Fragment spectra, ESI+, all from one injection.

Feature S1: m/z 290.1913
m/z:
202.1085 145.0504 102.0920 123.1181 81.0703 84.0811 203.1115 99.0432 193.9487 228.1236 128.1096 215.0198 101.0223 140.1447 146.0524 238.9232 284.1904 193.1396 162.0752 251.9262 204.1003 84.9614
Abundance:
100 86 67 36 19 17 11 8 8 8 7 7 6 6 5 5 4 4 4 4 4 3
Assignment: Small ions: 140.1447 C9H18N+, 123.1181 C9H15+, 84.0811 C5H10N+, 81.0703 C6H9+. Often a marker: 84.0811 (lysine or pipecolate immonium); isomers are possible. Retention time: 2.9 min.

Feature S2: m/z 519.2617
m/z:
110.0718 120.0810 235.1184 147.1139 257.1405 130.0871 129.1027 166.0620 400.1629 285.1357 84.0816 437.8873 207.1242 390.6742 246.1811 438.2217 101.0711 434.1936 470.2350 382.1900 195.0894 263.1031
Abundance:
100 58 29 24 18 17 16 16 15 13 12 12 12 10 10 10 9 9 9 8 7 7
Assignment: Small ions: 101.0711 C4H9N2O+, 84.0816 C5H10N+. Retention time: 3.0 min.

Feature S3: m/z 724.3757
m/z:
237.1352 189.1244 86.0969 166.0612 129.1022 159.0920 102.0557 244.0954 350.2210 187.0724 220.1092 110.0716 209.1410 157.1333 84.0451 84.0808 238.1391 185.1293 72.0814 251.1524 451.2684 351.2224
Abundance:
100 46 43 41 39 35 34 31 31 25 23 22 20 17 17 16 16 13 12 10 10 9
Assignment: Small ions: 102.0557 C4H8NO2+, 86.0969 C5H12N+, 84.0808 C5H10N+, 84.0451 C4H6NO+, 72.0814 C4H10N+. Often a marker: 86.0969 (leucine or isoleucine immonium), 84.0808 (lysine or pipecolate immonium), 84.0451 (glutamate or glutamine fragment); isomers are possible. Retention time: 3.8 min.

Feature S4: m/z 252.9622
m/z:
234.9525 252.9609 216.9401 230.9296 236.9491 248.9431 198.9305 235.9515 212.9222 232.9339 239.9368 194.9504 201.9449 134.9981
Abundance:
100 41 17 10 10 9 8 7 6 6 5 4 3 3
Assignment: Likely inorganic or metal-containing ion. Retention time: 3.4 min.

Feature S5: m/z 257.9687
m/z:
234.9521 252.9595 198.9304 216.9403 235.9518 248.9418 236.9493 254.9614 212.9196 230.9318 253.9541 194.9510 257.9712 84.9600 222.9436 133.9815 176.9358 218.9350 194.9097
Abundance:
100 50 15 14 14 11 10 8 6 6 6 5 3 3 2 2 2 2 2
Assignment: Likely inorganic or metal-containing ion. Retention time: 3.4 min.

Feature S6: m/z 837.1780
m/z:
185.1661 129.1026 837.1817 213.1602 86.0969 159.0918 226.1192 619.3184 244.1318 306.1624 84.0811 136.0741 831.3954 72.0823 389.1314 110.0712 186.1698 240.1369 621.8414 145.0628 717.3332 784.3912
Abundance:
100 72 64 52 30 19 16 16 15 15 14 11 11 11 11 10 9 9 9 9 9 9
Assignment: Small ions: 86.0969 C5H12N+, 84.0811 C5H10N+, 72.0823 C4H10N+. Often a marker: 86.0969 (leucine or isoleucine immonium); isomers are possible. Retention time: 3.5 min.

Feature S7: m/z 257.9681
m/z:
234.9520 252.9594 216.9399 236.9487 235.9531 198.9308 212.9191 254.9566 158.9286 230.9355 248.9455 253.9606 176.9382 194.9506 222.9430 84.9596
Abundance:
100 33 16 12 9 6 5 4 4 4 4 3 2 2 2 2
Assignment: Likely inorganic or metal-containing ion. Retention time: 3.4 min.

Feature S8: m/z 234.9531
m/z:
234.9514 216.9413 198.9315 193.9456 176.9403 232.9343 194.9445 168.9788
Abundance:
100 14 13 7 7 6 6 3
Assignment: Likely inorganic or metal-containing ion. Retention time: 3.7 min.

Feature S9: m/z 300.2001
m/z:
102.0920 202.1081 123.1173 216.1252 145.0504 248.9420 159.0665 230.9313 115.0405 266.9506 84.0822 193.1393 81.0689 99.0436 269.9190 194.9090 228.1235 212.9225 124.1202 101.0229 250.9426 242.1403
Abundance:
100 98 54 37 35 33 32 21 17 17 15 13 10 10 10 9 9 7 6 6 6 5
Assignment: Probably not a sample metabolite as such: magnesium adduct ion, MgC12H31NO4Na+. Retention time: 3.0 min.

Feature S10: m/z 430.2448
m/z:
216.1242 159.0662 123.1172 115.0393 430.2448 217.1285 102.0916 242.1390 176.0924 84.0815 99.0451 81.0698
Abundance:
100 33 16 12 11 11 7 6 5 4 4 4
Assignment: Likely COC(=O)CCC(=O)OCCN1C(C)(C)CC(OC(=O)CCC(=O)OC)CC1(C)C (C21H35NO8, [M+H]+). Class: Carboxylic acids and derivatives. Retention time: 3.4 min.
Chance of each structure for C21H35NO8 [M+H]+: COC(=O)CCC(=O)OCCN1C(C)(C)CC(OC(=O)CCC(=O)OC)CC1(C)C 0.78; not listed 0.22
Peak formulas, by exact mass: 84.0815 = C5H10N+ tetrahydropyridinium (piperidine type); 102.0916 = C5H12NO+; 115.0393 = C5H7O3+ (piece *C(=O)CCC(=O)OC); 123.1172 = C9H15+; 159.0662 = C7H11O4+ (piece *CCOC(=O)CCC(=O)OC); 176.0924 = C7H14NO4+; 216.1242 = C10H18NO4+; 242.1390 = C12H20NO4+; 430.2448 = precursor

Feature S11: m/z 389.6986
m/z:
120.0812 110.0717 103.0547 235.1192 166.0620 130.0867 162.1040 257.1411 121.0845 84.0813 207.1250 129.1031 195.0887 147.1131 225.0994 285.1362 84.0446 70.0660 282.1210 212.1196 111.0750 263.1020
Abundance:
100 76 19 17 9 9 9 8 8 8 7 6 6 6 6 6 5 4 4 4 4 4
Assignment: Small ions: 120.0812 C8H10N+, 103.0547 C8H7+, 84.0813 C5H10N+. Often a marker: 120.0812 (phenylalanine immonium); isomers are possible. Retention time: 3.0 min.

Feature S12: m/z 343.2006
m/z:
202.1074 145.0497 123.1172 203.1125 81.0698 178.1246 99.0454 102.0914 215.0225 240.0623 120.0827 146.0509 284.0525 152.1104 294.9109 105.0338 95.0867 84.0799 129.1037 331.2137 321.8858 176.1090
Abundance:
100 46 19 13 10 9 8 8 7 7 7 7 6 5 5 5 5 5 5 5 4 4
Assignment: Small ions: 123.1172 C9H15+, 99.0454 C5H7O2+, 95.0867 C7H11+. Retention time: 2.9 min.

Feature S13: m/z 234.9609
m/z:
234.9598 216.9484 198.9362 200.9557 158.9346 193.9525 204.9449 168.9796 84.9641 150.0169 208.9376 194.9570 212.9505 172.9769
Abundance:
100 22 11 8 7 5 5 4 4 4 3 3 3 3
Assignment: Likely inorganic or metal-containing ion. A better scan would help confirm this. Retention time: 3.2 min.

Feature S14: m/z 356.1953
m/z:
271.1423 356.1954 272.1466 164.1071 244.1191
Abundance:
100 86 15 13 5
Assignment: C18H27N3NaO3+; most likely C18H27N3O3 as [M+Na]+. No structure assigned. This ion alone may not settle the call. Retention time: 3.1 min.
Peak formulas, by exact mass: 164.1071 = C10H14NO+; 271.1423 = C14H20N2NaO2+; 356.1954 = precursor

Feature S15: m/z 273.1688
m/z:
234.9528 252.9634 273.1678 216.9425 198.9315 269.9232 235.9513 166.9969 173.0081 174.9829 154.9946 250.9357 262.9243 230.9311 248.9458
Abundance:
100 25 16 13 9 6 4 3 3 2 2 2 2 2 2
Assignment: Likely inorganic or metal-containing ion. Retention time: 3.8 min.

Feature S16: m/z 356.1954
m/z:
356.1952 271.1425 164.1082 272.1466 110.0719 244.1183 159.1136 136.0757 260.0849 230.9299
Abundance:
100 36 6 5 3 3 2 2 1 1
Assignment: C18H27N3NaO3+; most likely C18H27N3O3 as [M+Na]+. No structure assigned. This ion alone may not settle the call. Retention time: 3.0 min.
Peak formulas, by exact mass: 110.0719 = C5H8N3+; 136.0757 = C8H10NO+; 159.1136 = C7H15N2O2+; 164.1082 = C10H14NO+; 271.1425 = C14H20N2NaO2+; 356.1952 = precursor

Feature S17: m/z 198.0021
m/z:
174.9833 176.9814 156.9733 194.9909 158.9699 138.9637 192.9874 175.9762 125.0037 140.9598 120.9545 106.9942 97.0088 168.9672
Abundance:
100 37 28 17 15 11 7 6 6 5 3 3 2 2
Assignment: Likely inorganic or metal-containing ion. Retention time: 3.4 min.

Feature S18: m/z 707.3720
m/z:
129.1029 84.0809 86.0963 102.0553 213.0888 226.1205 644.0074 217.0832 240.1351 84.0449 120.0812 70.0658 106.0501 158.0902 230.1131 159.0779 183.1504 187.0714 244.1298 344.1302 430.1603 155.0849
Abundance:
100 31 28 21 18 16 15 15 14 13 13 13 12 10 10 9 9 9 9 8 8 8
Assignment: Small ions: 120.0812 C8H10N+, 106.0501 C3H8NO3+, 102.0553 C4H8NO2+, 86.0963 C5H12N+, 84.0809 C5H10N+, 84.0449 C4H6NO+, 70.0658 C4H8N+. Often a marker: 86.0963 (leucine or isoleucine immonium), 84.0809 (lysine or pipecolate immonium); isomers are possible. Retention time: 3.8 min.

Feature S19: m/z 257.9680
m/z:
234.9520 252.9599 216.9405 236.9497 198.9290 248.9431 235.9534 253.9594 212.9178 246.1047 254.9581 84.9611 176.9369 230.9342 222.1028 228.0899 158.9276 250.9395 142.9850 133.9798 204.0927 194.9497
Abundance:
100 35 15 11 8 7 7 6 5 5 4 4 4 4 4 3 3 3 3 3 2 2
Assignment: Likely inorganic or metal-containing ion. Retention time: 2.9 min.

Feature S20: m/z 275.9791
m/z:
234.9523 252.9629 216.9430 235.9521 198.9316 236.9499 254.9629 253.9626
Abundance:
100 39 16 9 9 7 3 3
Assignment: Likely inorganic or metal-containing ion. Retention time: 3.4 min.

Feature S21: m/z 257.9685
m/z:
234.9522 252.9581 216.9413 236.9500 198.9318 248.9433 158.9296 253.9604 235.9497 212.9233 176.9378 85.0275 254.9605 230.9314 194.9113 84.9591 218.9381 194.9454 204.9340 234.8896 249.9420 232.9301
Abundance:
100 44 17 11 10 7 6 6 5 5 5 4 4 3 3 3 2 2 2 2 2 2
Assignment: Likely inorganic or metal-containing ion. Retention time: 3.2 min.

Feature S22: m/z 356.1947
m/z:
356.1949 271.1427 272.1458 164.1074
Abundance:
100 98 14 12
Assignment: C18H27N3NaO3+; most likely C18H27N3O3 as [M+Na]+. No structure assigned. This ion alone may not settle the call. Retention time: 3.1 min.
Peak formulas, by exact mass: 164.1074 = C10H14NO+; 271.1427 = C14H20N2NaO2+; 356.1949 = precursor

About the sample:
Source: Mus musculus
Mass spectrometer: impact
Study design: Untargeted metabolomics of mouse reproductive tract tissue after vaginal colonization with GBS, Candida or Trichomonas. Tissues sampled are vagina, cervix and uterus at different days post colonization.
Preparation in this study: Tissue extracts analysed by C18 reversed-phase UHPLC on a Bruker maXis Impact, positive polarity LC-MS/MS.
Method: C18 RP-UHPLC positive maXis Impact
Treatment: Trichomonas colonization
Material: cervix
Tags: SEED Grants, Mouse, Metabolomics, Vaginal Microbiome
